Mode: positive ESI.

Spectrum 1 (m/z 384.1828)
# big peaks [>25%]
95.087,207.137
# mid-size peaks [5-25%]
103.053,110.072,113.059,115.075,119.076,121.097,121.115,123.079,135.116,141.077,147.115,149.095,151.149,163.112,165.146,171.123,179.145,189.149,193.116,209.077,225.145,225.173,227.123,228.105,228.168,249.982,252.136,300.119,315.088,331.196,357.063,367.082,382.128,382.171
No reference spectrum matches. No confident formula. Fragments with one fitting formula: 151.149 C11H19+, 95.087 C7H11+. RT 146 s.

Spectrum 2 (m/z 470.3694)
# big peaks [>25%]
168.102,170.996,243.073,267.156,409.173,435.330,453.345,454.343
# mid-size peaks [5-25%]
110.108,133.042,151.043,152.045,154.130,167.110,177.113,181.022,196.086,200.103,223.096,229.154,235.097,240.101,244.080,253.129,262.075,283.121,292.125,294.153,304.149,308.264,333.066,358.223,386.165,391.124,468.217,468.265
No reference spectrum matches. No confident formula. Mass differences fit NH3 to 453.345, H2O + NH3 to 435.330. RT 178 s.

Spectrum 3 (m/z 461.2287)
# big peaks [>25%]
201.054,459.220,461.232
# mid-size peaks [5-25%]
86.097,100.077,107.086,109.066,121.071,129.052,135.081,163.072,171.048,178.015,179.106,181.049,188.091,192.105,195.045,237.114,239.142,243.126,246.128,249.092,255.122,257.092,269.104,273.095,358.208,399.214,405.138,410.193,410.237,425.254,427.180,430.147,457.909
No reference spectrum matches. No confident formula. Mass differences fit HCl to 425.254. Fragments with one fitting formula: 107.086 C8H11+, 86.097 C5H12N+. Possible markers: 86.097 (leucine or isoleucine immonium). RT 210 s.

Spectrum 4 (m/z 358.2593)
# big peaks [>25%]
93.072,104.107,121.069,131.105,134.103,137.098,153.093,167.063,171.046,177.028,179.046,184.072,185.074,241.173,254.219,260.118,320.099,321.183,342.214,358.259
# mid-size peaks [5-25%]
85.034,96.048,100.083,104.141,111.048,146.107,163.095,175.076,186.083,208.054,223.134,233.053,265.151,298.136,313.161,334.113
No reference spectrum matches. No confident formula. Fragments with one fitting formula: 104.107 C5H14NO+, 93.072 C7H9+. Possible markers: 104.107 (choline). RT 220 s.

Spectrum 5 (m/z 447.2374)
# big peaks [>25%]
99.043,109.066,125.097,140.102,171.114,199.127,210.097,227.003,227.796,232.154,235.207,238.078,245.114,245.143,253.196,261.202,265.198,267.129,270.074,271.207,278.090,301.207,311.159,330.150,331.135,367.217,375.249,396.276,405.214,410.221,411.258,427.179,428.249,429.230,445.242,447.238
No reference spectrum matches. No confident formula. Mass differences fit H2O to 429.230, C6H8O6 to 271.207. RT 221 s.

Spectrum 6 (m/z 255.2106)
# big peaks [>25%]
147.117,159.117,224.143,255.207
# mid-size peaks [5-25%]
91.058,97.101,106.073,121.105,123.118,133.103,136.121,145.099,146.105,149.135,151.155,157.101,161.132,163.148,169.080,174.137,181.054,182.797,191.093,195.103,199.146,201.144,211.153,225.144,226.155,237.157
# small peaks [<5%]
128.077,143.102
Ion formula C19H27+; adduct and structure open. This ion alone may not settle the call. RT 224 s.

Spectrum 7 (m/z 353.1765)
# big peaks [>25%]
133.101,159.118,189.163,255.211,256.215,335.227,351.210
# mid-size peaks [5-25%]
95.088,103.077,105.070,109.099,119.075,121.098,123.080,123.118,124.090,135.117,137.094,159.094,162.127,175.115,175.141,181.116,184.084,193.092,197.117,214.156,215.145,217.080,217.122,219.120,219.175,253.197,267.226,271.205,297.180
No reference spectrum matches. No confident formula. Fragments with one fitting formula: 123.118 C9H15+, 103.077 C5H11O2+. RT 224 s.

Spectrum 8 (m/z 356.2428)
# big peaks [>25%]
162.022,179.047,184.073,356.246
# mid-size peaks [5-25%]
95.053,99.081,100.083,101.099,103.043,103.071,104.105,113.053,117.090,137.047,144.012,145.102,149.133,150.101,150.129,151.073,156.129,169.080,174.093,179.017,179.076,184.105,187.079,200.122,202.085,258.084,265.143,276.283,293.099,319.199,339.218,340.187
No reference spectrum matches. No confident formula. Mass differences fit NH3 to 339.218. Fragments with one fitting formula: 150.129 C10H16N+, 149.133 C11H17+. RT 226 s.

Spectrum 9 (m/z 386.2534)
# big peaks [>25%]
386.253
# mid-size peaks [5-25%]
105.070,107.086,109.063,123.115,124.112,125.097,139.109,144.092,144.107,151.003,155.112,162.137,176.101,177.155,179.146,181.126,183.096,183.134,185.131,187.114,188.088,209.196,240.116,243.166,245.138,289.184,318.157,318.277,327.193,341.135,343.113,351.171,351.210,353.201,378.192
Best ion formula, uncertain: C20H36NO6+. The call may need more than this one scan. Much of the strong signal is not assigned to this ion. RT 227 s.

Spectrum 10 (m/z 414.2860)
# big peaks [>25%]
235.171 [C15H23O2+ (loss of C7H17NO4)],255.211 [C19H27+ (loss of C3H13NO6)],353.178,414.284 [C22H40NO6+ precursor]
# mid-size peaks [5-25%]
85.028 [C4H5O2+],91.057,93.064,121.099,135.087,141.091 [C8H13O2+],142.936,145.103 [C11H13+],149.119,151.061 [C5H11O5+],151.113 [C10H15O+],156.108,163.112 [C11H15O+],167.109,187.155,188.096,193.088,199.150 [C15H19+],202.167,209.121,215.086,215.177 [C16H23+ (loss of C6H17NO6)],217.160 [C15H21O+ (loss of C7H19NO5)],239.162 [C14H23O3+ (loss of C8H17NO3)],261.169 [C13H25O5+ (loss of C9H15NO)],269.185,273.223 [C19H29O+ (loss of C3H11NO5)],295.225 [C18H31O3+ (loss of C4H9NO3)],337.205,354.186,397.218,397.255 [C22H37O6+ (loss of NH3)]
Best ion formula, uncertain: C22H40NO6+. The call may need more than this one scan. RT 253 s.

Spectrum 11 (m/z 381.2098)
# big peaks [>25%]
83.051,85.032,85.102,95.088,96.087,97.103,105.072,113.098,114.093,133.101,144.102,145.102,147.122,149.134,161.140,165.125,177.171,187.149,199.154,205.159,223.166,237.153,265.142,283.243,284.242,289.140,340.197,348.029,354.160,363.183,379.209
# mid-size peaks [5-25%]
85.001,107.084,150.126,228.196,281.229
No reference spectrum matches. No confident formula. Fragments with one fitting formula: 161.140 C6H17N4O+, 149.134 C11H17+, 97.103 C7H13+, 85.102 C6H13+. RT 257 s.

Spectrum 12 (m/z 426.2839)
# big peaks [>25%]
426.285 [C23H40NO6+ precursor]
# mid-size peaks [5-25%]
93.069 [C7H9+],95.032,97.026,99.043 [C5H7O2+],99.083,100.053,123.041,125.056,133.067 [C9H9O+],133.103,151.076 [C9H11O2+],151.115,162.135,165.092 [C10H13O2+],175.114,185.133 [C14H17+],187.111 [C13H15O+],191.140,195.105,197.080 [C10H13O4+],205.157 [C14H21O+],227.129 [C12H19O4+ (loss of C11H21NO2)],238.105 [C12H16NO4+ (loss of C11H24O2)],268.170,281.143,282.142,287.236 [C20H31O+ (loss of C3H9NO5)],338.085,339.188,342.195 [C17H28NO6+ (loss of C6H12)],353.148,379.168,386.098,424.101,424.234
Best ion formula, uncertain: C23H40NO6+. This ion alone may not settle the call. RT 259 s.

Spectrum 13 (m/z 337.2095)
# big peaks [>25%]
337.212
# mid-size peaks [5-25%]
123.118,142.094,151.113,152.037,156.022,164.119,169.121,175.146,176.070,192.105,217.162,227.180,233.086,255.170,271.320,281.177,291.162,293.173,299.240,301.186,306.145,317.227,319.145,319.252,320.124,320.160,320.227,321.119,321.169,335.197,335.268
Ion formula C16H30N2NaO4+; adduct and structure open. This ion alone may not settle the call. RT 265 s.

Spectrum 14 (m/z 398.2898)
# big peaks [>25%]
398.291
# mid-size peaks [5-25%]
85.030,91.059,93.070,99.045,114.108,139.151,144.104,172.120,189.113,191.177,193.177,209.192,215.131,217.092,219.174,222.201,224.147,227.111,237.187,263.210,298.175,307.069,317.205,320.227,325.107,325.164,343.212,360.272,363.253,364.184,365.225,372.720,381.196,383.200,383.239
Best ion formula, uncertain: C22H40NO5+. RT 265 s.

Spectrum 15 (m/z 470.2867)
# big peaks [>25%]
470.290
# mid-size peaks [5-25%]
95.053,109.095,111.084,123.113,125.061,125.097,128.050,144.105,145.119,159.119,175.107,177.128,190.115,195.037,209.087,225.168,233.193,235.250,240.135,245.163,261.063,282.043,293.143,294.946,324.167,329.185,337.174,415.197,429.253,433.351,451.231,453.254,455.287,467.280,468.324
Best ion formula, uncertain: C26H41NNaO5+. This ion alone may not settle the call. RT 272 s.

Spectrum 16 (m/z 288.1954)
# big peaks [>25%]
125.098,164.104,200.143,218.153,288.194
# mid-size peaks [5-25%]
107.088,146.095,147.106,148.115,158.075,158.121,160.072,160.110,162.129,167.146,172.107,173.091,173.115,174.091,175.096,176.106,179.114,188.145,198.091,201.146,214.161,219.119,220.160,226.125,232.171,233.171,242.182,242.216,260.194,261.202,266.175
Best ion formula, uncertain: C18H26NO2+. RT 315 s.

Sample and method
Organism or sample type: Homo sapiens
Acquired on: maXis
Preparation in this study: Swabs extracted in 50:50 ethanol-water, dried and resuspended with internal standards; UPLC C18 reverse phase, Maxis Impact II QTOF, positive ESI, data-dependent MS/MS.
Sample: method: reverse phase C18, positive ESI, Maxis Impact II; material: skin swab, armpit; time: Week 8; clinical group: healthy
Study: Lululemon clothes study
Keywords: clothes, beauty
